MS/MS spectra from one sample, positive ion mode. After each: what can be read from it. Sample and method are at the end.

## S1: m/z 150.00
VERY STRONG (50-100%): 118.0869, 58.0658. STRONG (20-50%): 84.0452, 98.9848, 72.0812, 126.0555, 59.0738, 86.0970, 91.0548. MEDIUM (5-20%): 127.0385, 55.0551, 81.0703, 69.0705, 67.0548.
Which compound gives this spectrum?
Formula: undetermined. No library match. RT = 8.5 min

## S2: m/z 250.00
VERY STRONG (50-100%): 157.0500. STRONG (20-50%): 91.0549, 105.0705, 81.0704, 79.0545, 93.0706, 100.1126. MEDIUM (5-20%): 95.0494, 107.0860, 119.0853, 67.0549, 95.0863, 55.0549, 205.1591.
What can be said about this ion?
Low-mass fragments fit 95.0494 C6H7O+. Formula: undetermined. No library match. RT = 8.5 min

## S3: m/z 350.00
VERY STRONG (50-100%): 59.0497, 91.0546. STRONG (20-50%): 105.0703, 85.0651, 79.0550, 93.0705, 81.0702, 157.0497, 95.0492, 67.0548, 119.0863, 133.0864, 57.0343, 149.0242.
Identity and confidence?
Low-mass fragments fit 105.0703 C8H9+, 95.0492 C6H7O+, 91.0546 C7H7+, 85.0651 C5H9O+, 81.0702 C6H9+. Formula: undetermined. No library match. RT = 8.5 min

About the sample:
Species named by the depositors: Water
Study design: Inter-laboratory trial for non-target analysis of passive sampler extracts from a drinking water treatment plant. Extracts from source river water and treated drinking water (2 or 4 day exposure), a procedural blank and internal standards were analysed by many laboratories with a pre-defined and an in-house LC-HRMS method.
Sample: material: river water passive sampler extract; method: in-house method, reversed-phase LC-HRMS
Keywords: Network
